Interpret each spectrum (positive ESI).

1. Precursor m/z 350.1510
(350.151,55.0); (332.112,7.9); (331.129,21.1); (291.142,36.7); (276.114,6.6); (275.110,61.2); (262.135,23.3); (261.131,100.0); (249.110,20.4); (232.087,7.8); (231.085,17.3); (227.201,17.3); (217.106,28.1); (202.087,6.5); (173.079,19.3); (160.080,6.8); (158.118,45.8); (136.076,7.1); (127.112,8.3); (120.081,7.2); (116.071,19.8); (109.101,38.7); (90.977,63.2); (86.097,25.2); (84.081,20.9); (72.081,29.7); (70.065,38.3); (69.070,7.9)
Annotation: By mass alone: 158.118 C8H16NO2+, 136.076 C8H10NO+, 127.112 C8H15O+, 120.081 C8H10N+, 116.071 C5H10NO2+, 109.101 C8H13+, 86.097 C5H12N+, 84.081 C5H10N+, 72.081 C4H10N+, 70.065 C4H8N+, 69.070 C5H9+. Commonly read as 86.097 (leucine or isoleucine immonium), 84.081 (lysine or pipecolate immonium), 70.065 (proline immonium), though other structures fit. Formula: undetermined. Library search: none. Retention 1.9 min.

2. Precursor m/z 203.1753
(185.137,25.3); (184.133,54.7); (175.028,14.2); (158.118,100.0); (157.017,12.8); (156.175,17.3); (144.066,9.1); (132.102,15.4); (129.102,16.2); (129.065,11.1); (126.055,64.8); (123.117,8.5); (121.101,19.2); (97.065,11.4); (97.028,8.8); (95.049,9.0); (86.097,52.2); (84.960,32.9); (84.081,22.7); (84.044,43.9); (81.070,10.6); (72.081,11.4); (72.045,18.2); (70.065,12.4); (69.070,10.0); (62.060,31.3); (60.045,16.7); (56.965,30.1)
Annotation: Likely formula C10H19NO2 ([M+NH4]+, ion C10H23N2O2+). (p = 0.84). Retention 1.9 min.
Peaks: 60.045 = C2H6NO+ | 62.060 = C2H8NO+ | 69.070 = C5H9+ | 70.065 = C4H8N+ | 72.045 = C3H6NO+ | 72.081 = C4H10N+ | 81.070 = C6H9+ | 84.044 = C4H6NO+ | 84.081 = C5H10N+ | 86.097 = C5H12N+ | 95.049 = C6H7O+ | 97.028 = C5H5O2+ | 97.065 = C6H9O+ | 121.101 = C9H13+ | 123.117 = C9H15+ | 129.102 = C6H13N2O+ | 132.102 = C6H14NO2+ | 158.118 = C8H16NO2+
Possible structures for C10H19NO2 [M+NH4]+ (probability): Atagabalin, CC1CC(CN)(CC(=O)O)CC1C: 14% | other: 86%

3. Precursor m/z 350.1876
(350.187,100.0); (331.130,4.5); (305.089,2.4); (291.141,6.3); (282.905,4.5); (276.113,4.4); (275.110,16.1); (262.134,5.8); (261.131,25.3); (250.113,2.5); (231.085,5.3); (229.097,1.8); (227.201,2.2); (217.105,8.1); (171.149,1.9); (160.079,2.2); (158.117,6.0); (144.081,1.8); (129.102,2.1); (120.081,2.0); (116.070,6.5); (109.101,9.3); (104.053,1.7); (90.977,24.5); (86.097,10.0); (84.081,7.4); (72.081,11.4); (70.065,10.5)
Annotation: By mass alone: 171.149 C9H19N2O+, 144.081 C10H10N+, 120.081 C8H10N+, 116.070 C5H10NO2+, 109.101 C8H13+, 86.097 C5H12N+, 84.081 C5H10N+, 72.081 C4H10N+, 70.065 C4H8N+. Commonly read as 86.097 (leucine or isoleucine immonium), 84.081 (lysine or pipecolate immonium), 70.065 (proline immonium), though other structures fit. Formula: undetermined. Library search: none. Retention 1.9 min.

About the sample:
Species: Homo sapiens
Mass spectrometer: Q Exactive
Study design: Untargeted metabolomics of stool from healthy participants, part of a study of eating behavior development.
Method: C18 RP-UHPLC, Q Exactive, positive mode
Clinical group: healthy
Extract: ethanol-water (9:1)
Material: stool
Project: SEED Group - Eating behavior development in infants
